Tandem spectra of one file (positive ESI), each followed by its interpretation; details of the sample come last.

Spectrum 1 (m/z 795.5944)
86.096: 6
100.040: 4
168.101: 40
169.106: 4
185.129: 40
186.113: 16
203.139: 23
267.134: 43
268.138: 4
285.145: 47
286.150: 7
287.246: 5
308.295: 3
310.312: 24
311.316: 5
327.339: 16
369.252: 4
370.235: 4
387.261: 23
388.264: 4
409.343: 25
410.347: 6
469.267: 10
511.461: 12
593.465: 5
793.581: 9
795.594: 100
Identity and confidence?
Small ions: 100.040 C4H6NO2+, 86.096 C5H12N+. Retention time: 12.7 min.

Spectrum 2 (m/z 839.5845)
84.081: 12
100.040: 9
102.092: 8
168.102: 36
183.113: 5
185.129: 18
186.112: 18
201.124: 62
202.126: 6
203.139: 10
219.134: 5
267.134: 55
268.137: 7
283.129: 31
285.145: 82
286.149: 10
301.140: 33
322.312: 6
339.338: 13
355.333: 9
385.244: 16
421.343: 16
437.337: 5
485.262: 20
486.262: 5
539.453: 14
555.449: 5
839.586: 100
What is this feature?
Small ions: 102.092 C5H12NO+, 100.040 C4H6NO2+, 84.081 C5H10N+. Retention time: 12.7 min.

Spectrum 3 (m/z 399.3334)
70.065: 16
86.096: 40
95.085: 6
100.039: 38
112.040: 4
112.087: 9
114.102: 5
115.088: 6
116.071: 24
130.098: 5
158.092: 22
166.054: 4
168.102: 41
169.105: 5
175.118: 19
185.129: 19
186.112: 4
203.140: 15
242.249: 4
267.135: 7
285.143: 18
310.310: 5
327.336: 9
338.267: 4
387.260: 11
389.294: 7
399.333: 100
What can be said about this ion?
Ion C21H43N4O3+, likely [M+H]+ of C21H42N4O3; structure open. Likely class: Carboxylic acids and derivatives. A better scan would help confirm this. Estimated probability 0.93. Retention time: 12.6 min.

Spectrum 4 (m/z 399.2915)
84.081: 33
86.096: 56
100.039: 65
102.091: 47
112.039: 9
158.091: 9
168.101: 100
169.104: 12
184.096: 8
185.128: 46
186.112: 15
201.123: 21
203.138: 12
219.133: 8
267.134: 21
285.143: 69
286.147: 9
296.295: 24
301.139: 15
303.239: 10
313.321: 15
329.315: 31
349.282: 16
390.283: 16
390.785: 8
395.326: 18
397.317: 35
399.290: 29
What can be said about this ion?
Small ions: 112.039 C5H6NO2+, 102.091 C5H12NO+, 100.039 C4H6NO2+, 86.096 C5H12N+, 84.081 C5H10N+. Commonly read as 86.096 (leucine or isoleucine immonium), 84.081 (lysine or pipecolate immonium), though other structures fit. Retention time: 12.2 min.

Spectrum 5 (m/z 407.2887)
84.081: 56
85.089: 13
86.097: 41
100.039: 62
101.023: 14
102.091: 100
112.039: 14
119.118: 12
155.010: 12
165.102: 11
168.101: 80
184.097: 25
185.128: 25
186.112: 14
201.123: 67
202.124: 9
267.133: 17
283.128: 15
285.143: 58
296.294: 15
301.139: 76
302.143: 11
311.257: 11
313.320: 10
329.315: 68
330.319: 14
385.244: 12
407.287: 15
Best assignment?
Small ions: 112.039 C5H6NO2+, 102.091 C5H12NO+, 100.039 C4H6NO2+, 86.097 C5H12N+, 84.081 C5H10N+. Commonly read as 86.097 (leucine or isoleucine immonium), 84.081 (lysine or pipecolate immonium), though other structures fit. Retention time: 12.3 min.

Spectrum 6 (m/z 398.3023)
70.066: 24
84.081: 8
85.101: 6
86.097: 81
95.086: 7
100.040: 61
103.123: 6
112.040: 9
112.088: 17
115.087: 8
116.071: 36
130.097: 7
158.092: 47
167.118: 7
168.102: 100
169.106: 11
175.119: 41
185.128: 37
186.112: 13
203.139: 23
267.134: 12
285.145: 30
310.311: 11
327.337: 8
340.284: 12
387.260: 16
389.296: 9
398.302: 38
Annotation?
Small ions: 168.102 C9H14NO2+, 158.092 C6H12N3O2+, 116.071 C5H10NO2+, 100.040 C4H6NO2+, 86.097 C5H12N+. Commonly read as 86.097 (leucine or isoleucine immonium), though other structures fit. Retention time: 12.7 min.

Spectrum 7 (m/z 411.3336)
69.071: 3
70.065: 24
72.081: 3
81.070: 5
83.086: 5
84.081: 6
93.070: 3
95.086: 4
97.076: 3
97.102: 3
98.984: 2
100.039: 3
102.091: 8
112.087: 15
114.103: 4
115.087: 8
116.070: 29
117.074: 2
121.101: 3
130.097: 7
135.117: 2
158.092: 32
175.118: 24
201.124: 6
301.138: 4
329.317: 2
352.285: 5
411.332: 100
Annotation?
A weak lead: FA 16:1 amide of arginine, C22H42N4O3, [M+H]+. Estimated probability 0.57. Retention time: 12.4 min.

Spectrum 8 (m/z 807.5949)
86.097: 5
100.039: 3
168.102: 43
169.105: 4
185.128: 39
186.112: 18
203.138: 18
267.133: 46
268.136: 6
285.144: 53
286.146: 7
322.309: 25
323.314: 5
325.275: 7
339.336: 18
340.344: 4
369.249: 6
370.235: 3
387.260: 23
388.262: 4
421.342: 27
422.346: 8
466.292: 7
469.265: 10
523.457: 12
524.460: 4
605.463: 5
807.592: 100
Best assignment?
Small ions: 100.039 C4H6NO2+, 86.097 C5H12N+. Retention time: 12.5 min.

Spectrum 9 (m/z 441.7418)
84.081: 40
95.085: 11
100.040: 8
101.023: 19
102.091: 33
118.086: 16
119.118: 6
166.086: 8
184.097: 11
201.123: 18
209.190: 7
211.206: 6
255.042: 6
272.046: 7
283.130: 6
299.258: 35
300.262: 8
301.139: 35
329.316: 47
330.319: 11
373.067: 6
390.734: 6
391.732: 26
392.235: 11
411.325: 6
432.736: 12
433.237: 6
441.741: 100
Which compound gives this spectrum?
Small ions: 118.086 C5H12NO2+, 102.091 C5H12NO+, 101.023 C4H5O3+, 95.085 C7H11+, 84.081 C5H10N+. Commonly read as 84.081 (lysine or pipecolate immonium), though other structures fit. Retention time: 12.4 min.

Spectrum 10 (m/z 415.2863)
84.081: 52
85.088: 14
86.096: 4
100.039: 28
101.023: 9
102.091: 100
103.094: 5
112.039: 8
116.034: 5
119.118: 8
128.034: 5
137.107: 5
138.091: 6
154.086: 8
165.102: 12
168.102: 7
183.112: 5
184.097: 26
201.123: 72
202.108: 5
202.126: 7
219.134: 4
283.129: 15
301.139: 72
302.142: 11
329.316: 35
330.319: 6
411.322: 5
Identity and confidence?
Small ions: 165.102 C9H13N2O+, 102.091 C5H12NO+, 101.023 C4H5O3+, 100.039 C4H6NO2+, 84.081 C5H10N+. Commonly read as 84.081 (lysine or pipecolate immonium), though other structures fit. Retention time: 12.4 min.

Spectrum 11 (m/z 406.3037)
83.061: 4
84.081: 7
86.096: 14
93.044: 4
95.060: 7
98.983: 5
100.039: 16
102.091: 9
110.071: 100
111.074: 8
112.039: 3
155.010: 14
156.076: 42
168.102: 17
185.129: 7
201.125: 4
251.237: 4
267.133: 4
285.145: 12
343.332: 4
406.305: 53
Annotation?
Main product ions: 156.076 C6H10N3O2+, 110.071 C5H8N3+. Ion C23H40N3O3+, likely [M+H]+ of C23H39N3O3; structure open. Likely class: Carboxylic acids and derivatives. Estimated probability 0.93. Retention time: 12.8 min.

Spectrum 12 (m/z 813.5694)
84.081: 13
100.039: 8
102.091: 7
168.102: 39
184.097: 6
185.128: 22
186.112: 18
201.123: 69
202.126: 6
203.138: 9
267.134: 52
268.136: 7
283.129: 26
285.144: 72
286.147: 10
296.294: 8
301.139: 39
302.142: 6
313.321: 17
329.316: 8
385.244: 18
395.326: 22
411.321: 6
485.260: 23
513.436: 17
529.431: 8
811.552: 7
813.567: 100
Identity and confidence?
Small ions: 100.039 C4H6NO2+, 84.081 C5H10N+. Commonly read as 84.081 (lysine or pipecolate immonium), though other structures fit. Retention time: 12.3 min.

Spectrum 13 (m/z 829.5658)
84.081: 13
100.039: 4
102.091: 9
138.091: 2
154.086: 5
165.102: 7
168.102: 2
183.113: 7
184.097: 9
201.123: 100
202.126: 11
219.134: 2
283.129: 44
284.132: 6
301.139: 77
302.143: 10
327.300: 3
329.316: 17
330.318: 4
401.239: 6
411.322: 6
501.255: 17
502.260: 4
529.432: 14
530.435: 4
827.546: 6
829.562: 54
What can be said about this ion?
Peaks explained: 529.432 C28H57N4O5+, 501.255 C22H37N4O9+, 329.316 C19H41N2O2+, 201.123 C9H17N2O3+. Ion C41H77N6O11+, likely [M+H]+ of C41H76N6O11; structure open. Estimated probability 0.80. Retention time: 12.4 min.
Candidates for C41H76N6O11 [M+H]+, with the chance of each: CCCCCCCCCCCCCC(=O)NCCCCCN(O)C(=O)CCC(=O)NCCCCCN(O)C(=O)CCC(=O)NCCCCCN(O)C(=O)CCC(=O)O (in silico) (0.14); CC(C)CCCCCCCCCCC(=O)N(O)CCCCCNC(=O)CCC(=O)N(O)CCCCCNC(=O)CCC(=O)N(O)CCCCCNC(=O)CCC(=O)O (in silico) (0.03); none of these (0.83)

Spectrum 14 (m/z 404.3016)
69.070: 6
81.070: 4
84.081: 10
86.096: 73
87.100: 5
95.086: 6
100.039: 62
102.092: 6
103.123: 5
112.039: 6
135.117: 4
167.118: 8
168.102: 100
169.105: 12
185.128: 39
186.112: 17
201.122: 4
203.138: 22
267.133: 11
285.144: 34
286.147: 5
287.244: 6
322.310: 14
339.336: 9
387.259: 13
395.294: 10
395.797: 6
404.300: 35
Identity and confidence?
Small ions: 112.039 C5H6NO2+, 102.092 C5H12NO+, 100.039 C4H6NO2+, 86.096 C5H12N+, 84.081 C5H10N+. Commonly read as 86.096 (leucine or isoleucine immonium), though other structures fit. Formula candidates: C21H42NO6+ (score 0.15, explains 52%). Retention time: 12.4 min.

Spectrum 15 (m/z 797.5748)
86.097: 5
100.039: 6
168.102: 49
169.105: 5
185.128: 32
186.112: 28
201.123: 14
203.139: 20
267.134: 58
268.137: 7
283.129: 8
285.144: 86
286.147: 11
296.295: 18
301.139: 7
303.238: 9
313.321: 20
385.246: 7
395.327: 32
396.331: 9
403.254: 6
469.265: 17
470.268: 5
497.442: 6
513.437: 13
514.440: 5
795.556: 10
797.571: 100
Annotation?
Small ions: 100.039 C4H6NO2+, 86.097 C5H12N+. Retention time: 12.2 min.

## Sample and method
Listed for the study as a whole: Burkholderia thailandensis E264, Vibrio coralliilyticus, Pseudoalteromonas
Mass spectrometer: impact II
Preparation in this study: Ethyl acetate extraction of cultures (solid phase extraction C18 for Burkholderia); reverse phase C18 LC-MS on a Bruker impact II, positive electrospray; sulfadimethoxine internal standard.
Material: bacterial culture from coral isolate
Extract: dried (lyophilized) material
Tags: microbeMAAST, Burkholderia, Virbrio
